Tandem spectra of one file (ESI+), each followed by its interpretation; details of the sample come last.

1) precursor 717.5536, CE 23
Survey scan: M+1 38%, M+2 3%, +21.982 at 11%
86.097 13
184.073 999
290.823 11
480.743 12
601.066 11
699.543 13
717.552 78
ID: Likely formula C39H77N2O7P ([M+H]+, ion C39H78N2O7P+). (p = 0.81). RT = 376 s.
Peaks: 717.552 precursor | 184.073 C5H15NO4P+

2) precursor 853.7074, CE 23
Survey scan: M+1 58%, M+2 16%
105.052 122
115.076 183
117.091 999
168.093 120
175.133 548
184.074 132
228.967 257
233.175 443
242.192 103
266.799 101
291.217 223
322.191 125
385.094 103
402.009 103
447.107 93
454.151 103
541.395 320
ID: No confident formula. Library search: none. RT = 360 s

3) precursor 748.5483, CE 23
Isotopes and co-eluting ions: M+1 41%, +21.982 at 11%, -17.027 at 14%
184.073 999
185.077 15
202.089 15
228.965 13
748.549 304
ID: Likely formula C40H78NO9P ([M+H]+, ion C40H79NO9P+). Class: Glycerophospholipids. (p = 0.81). RT = 383 s.
Peaks: 748.549 precursor | 184.073 C5H15NO4P+

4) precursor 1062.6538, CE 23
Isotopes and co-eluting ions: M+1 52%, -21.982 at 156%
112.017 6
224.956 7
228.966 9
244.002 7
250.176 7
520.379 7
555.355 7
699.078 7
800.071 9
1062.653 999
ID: Ion formula probably C52H97NNaO19+. Another ion of the same compound would help confirm this. RT = 376 s

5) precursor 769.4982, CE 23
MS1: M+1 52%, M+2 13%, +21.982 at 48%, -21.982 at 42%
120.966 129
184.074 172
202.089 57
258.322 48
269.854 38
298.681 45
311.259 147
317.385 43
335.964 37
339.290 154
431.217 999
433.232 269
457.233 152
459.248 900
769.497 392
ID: Likely formula C40H75O10P ([M+Na]+, ion C40H75NaO10P+). Class: Glycerophospholipids. (p = 0.89). RT = 369 s.
Peaks: 769.497 precursor | 459.248 C21H41NaO7P+ | 457.233 C21H39NaO7P+ | 433.232 C19H39NaO7P+ | 431.217 C19H37NaO7P+ | 339.290 C21H39O3+ | 184.074 C9H12O4+•

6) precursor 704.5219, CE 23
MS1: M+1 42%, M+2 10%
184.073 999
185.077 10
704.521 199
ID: Likely formula C38H74NO8P ([M+H]+, ion C38H75NO8P+). Class: Glycerophospholipids. (p = 0.91). RT = 402 s.
Peaks: 704.521 precursor | 184.073 C5H15NO4P+

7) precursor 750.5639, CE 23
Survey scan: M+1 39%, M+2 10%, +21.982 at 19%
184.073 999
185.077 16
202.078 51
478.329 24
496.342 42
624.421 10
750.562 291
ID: Tentatively the lipid PC 32:0;O (C40H80NO9P, [M+H]+). (p = 0.76). RT = 374 s.
Peaks: 750.562 precursor | 184.073 C5H15NO4P+

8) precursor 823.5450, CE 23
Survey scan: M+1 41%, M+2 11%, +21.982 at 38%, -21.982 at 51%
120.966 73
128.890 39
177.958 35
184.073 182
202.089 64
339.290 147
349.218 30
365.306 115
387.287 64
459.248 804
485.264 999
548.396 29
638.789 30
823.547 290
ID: Ion formula probably C44H81NaO10P+. RT = 395 s.
Peaks: 823.547 precursor | 485.264 C23H43NaO7P+ | 459.248 C21H41NaO7P+ | 387.287 C23H40NaO3+ | 339.290 C21H39O3+ | 184.073 C9H12O4+•

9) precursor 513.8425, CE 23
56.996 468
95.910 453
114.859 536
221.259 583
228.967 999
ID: Likely inorganic or metal-containing ion. (p = 0.65). RT = 391 s

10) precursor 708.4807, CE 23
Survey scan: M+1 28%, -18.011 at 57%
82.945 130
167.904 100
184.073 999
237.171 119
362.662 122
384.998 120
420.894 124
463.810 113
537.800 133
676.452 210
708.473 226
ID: Probably PC 28:1;O2, C36H71NO10P, as [M]+. (p = 0.74). RT = 319 s.
Peaks: 708.473 precursor | 237.171 C14H23NO2+• | 184.073 C5H15NO4P+

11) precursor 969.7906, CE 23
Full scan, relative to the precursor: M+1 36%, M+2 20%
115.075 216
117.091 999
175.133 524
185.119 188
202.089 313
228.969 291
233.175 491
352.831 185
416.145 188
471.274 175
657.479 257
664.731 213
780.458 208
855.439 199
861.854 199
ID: No confident formula. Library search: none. RT = 368 s

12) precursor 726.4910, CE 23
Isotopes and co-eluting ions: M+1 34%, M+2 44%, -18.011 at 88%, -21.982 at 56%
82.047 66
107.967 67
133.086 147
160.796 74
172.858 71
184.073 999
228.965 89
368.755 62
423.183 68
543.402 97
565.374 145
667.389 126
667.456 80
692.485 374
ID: Ion formula probably C36H73NO11P+. Another ion of the same compound would help confirm this. (p = 0.63). RT = 320 s.
Peaks: 667.456 C34H68O10P+ (loss of C2H5NO) | 543.402 C27H60O8P+ (loss of C9H13NO3) | 184.073 C5H15NO4P+ | 133.086 C6H13O3+

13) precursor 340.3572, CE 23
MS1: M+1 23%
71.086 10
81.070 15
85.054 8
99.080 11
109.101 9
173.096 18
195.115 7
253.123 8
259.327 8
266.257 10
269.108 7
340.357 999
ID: Ion formula probably C22H46NO+. RT = 388 s

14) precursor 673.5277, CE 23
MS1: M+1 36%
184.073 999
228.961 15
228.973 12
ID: Likely formula C37H73N2O6P ([M+H]+, ion C37H74N2O6P+). Class: Sphingolipids. (p = 0.72). RT = 370 s.
Peaks: 184.073 C5H15NO4P+

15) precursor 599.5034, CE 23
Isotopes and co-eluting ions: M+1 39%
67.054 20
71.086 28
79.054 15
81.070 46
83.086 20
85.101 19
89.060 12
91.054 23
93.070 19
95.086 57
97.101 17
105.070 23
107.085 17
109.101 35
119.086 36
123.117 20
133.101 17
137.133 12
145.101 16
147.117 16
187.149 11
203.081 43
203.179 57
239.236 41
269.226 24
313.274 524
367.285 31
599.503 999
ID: Ion formula probably C39H67O4+. (p = 0.68). RT = 381 s.
Peaks: 599.503 precursor | 367.285 C22H39O4+ | 313.274 C19H37O3+ | 269.226 C20H29+ | 239.236 C16H31O+ | 203.179 C15H23+ | 119.086 C9H11+ | 109.101 C8H13+ | 105.070 C8H9+ | 95.086 C7H11+ | 91.054 C7H7+ | 81.070 C6H9+ | 71.086 C5H11+

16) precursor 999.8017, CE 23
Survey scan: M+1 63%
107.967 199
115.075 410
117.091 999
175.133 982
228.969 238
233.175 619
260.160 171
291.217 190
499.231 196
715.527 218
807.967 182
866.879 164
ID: No confident formula. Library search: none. RT = 351 s

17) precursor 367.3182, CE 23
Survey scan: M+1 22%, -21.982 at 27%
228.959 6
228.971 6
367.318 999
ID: Ion formula probably C21H44NaO3+. Another ion of the same compound would help confirm this. RT = 356 s

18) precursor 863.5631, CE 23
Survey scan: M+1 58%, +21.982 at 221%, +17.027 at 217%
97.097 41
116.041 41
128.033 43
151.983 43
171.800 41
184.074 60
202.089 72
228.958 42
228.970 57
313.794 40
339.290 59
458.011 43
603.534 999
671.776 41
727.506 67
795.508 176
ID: Probably PI 36:2, C45H83O13P, as [M+H]+. Another ion of the same compound would help confirm this. (p = 0.90). RT = 400 s.
Peaks: 727.506 C44H72O6P+ (loss of CH12O7) | 603.534 C39H71O4+ | 339.290 C21H39O3+

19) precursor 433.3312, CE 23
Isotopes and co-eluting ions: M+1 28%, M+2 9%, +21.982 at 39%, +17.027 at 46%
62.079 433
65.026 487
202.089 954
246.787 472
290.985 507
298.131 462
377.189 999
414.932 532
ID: Ion formula probably C27H45O4+. Another ion of the same compound would help confirm this. Much of the strong signal is not assigned to this ion. RT = 379 s

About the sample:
Source: Homo sapiens
Mass spectrometer: Thermo Orbitrap Exploris 240
Study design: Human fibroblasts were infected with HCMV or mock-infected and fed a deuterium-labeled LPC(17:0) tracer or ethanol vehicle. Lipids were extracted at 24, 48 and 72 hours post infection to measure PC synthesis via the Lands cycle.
Sample metadata: time: 72 hours post infection; material: cultured fibroblast cells; strain: HFF-hTERT fibroblasts; treatment: mock infection; sample source: Primary human fibroblast cells (HFF)
Project: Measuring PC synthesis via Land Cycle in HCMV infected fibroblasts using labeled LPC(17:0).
